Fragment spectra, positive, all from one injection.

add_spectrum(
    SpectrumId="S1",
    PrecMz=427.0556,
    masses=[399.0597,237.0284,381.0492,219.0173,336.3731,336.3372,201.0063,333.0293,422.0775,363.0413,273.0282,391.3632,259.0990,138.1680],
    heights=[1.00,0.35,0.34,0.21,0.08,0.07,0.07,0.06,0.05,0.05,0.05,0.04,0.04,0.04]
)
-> Likely metal adduct ion. tR 218 s.

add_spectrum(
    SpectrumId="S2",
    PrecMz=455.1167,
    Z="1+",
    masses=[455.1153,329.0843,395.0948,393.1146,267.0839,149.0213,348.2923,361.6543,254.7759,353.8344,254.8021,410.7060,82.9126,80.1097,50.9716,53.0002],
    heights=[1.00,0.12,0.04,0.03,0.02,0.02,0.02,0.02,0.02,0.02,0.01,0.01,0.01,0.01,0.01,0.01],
    ann=["precursor","C12H18NaO9+","C16H20NaO10+","C17H22NaO9+","C11H16NaO6+","C6H6NaO3+","","","","","","","","","","CH2NaO+"]
)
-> [M+Na]+ of C18H24O12; a weak lead is Licoagroside B, Cc1occc(=O)c1OC1OC(COC(=O)CC(C)(O)CC(=O)O)C(O)C(O)C1O or something close to it. tR 220 s.
Structure candidates for C18H24O12 [M+Na]+, most likely first: Licoagroside B, Cc1occc(=O)c1OC1OC(COC(=O)CC(C)(O)CC(=O)O)C(O)C(O)C1O: 56%; none of these: 44%

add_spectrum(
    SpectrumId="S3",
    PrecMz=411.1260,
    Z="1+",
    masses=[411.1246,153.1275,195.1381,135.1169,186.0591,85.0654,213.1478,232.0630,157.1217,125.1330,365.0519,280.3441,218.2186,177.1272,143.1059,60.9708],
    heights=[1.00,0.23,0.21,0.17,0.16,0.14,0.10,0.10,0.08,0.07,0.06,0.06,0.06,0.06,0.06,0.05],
    ann=["precursor","C10H17O+","C12H19O2+","C10H15+","","C5H9O+","C12H21O3+","","C9H17O2+","C9H17+","","","","C12H17O+","C8H15O2+",""]
)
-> Tentative composition C17H24NaO10+. This scan alone may not settle the call. tR 220 s.
Structure candidates for C17H24O10 [M+Na]+, most likely first: Verbenalin, COC(=O)C1=COC(OC2OC(CO)C(O)C(O)C2O)C2C(C)CC(=O)C12: 26%; Geniposide, COC(=O)C1=COC(OC2OC(CO)C(O)C(O)C2O)C2C(CO)=CCC12: 4%; none of these: 70%

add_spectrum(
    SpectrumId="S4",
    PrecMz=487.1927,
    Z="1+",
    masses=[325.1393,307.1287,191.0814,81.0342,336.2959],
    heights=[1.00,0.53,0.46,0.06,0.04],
    ann=["C15H21N2O6+","C15H19N2O5+","C10H11N2O2+","C5H5O+",""]
)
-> Likely formula C21H30N2O11 ([M+H]+, ion C21H31N2O11+). tR 223 s.

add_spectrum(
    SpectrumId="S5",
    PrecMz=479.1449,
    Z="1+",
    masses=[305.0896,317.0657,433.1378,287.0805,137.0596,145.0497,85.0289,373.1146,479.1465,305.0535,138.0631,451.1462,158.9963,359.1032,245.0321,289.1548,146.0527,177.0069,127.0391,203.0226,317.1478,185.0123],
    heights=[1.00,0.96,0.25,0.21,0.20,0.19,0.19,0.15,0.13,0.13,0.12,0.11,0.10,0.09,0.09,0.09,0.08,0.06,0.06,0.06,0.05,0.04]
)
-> Neutral losses: CH2O2 to 433.1378. Small ions: 145.0497 C6H9O4+, 137.0596 C8H9O2+, 127.0391 C6H7O3+. No formula scored well. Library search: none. tR 224 s.

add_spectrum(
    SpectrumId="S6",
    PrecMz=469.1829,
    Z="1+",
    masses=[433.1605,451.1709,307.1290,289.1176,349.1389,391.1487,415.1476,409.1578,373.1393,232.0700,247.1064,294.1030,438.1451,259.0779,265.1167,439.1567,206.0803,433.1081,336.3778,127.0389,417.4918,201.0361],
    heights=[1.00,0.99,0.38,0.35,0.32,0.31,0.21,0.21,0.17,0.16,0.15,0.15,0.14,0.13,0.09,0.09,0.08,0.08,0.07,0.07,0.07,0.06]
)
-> Neutral losses: H2O to 451.1709, 2 H2O to 433.1605, C6H10O5 to 307.1290. Small ions: 127.0389 C6H7O3+. No formula scored well. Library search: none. tR 228 s.

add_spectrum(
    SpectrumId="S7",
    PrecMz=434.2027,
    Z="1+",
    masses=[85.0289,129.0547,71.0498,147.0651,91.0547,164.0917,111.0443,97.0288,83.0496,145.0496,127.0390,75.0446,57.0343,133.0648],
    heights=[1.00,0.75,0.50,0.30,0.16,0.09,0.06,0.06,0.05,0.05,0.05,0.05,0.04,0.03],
    ann=["C4H5O2+","C6H9O3+","C4H7O+","C6H11O4+","C7H7+","C6H14NO4+","C6H7O2+","C5H5O2+","C5H7O+","C6H9O4+","C6H7O3+","C3H7O2+","C3H5O+",""]
)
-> [M+NH4]+ of C19H28O10; a weak lead is CC1OC(OC2C(OCc3ccccc3)OC(CO)C(O)C2O)C(O)C(O)C1O or something close to it. Class: Organooxygen compounds. tR 233 s.
Structure candidates for C19H28O10 [M+NH4]+, most likely first: hydrangeifolin I, CC1OC(OCC2OC(OCc3ccccc3)C(O)C(O)C2O)C(O)C(O)C1O: 15%; CC1OC(OC2C(OCc3ccccc3)OC(CO)C(O)C2O)C(O)C(O)C1O: 12%; none of these: 73%

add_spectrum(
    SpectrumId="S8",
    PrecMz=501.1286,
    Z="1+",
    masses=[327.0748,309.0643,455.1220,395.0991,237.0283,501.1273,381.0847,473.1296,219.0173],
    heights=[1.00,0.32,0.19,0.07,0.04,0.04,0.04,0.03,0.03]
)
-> Neutral losses: CH2O2 to 455.1220. Tentative formulas, best first: C19H25N4O10S+ (score 0.13, explains 76%). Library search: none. tR 234 s.

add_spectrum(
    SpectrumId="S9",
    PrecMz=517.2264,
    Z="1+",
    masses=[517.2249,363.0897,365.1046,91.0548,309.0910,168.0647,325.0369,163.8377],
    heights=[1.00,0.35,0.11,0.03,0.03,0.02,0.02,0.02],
    ann=["precursor","C12H20NaO11+","C12H22NaO11+","C7H7+","","","C8H14NaO12+",""]
)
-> Tentative composition C22H38NaO12+. tR 235 s.

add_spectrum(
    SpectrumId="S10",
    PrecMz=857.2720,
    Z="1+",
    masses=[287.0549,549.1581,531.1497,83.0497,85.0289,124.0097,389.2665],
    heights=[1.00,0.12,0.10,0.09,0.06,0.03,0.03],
    ann=["C15H11O6+","","C26H27O12+","C5H7O+","C4H5O2+","",""]
)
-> Likely formula C38H48O22 ([M+H]+, ion C38H49O22+). Class: Flavonoids. tR 238 s.

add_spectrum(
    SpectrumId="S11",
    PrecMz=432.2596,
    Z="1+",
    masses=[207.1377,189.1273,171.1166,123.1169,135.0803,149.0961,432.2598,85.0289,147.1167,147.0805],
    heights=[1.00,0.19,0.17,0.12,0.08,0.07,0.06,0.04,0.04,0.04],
    ann=["C13H19O2+","C13H17O+","C13H15+","C9H15+","C9H11O+","C10H13O+","precursor","C4H5O2+","C11H15+",""]
)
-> Likely formula C21H34O8 ([M+NH4]+, ion C21H38NO8+). tR 241 s.

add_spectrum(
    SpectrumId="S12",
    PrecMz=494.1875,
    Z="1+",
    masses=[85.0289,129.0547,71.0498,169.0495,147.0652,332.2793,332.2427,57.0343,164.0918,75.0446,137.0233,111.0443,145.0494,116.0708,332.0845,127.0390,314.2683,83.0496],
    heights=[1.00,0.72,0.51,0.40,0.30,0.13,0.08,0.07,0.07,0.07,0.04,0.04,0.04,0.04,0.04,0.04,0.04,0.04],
    ann=["C4H5O2+","C6H9O3+","C4H7O+","C8H9O4+","C6H11O4+","","","C3H5O+","C6H14NO4+","C3H7O2+","C7H5O3+","C6H7O2+","C6H9O4+","","","C6H7O3+","",""]
)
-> [M+NH4]+ of C20H28O13; a weak lead is COc1cc(C(=O)O)ccc1OC1OC(CO)C(O)C(O)C1OC1OC(C)C(O)C(O)C1O or something close to it. Class: Tannins. tR 242 s.

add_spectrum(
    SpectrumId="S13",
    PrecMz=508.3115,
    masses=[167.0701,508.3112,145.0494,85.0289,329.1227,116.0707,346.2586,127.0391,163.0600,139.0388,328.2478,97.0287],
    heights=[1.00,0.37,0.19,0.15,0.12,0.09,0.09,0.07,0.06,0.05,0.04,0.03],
    ann=["C9H11O3+","precursor","C6H9O4+","C4H5O2+","","C5H10NO2+","C18H36NO5+","C6H7O3+","C6H11O5+","C7H7O3+","C18H34NO4+",""]
)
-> The ion is C24H46NO10+. Class: Fatty Acyls. This scan alone may not settle the call. tR 244 s.

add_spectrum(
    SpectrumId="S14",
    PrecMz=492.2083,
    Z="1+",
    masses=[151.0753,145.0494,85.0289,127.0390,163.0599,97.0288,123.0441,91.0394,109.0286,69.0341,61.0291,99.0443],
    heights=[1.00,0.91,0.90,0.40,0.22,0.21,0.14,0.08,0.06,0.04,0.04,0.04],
    ann=["C9H11O2+","C6H9O4+","C4H5O2+","C6H7O3+","C6H11O5+","C5H5O2+","C7H7O2+","C3H7O3+","C6H5O2+","C4H5O+","",""]
)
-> Likely C=CCc1ccc(OC2OC(COC3OC(CO)C(O)C(O)C3O)C(O)C(O)C2O)c(O)c1 or a close isomer (C21H30O12, [M+NH4]+). Class: Organooxygen compounds. tR 245 s.

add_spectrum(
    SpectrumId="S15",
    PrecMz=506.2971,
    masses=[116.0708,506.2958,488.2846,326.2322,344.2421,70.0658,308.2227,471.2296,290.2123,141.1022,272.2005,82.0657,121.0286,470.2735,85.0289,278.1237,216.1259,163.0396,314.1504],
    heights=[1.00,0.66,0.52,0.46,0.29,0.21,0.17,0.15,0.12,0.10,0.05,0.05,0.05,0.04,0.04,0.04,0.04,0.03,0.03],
    ann=["C5H10NO2+","precursor","C24H42NO9+","C18H32NO4+","","C4H8N+","C18H30NO3+","","","","C18H26NO+","C5H8N+","C7H5O2+","C24H40NO8+","C4H5O2+","","","",""]
)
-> Likely formula C24H43NO10 ([M+H]+, ion C24H44NO10+). tR 249 s.

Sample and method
Organism: Agave tequilana
Acquired on: Orbitrap Fusion
Material: leaf
Setting: botanical garden, adult live plants
Title: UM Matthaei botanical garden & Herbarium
Tags: Plant peptides
Repository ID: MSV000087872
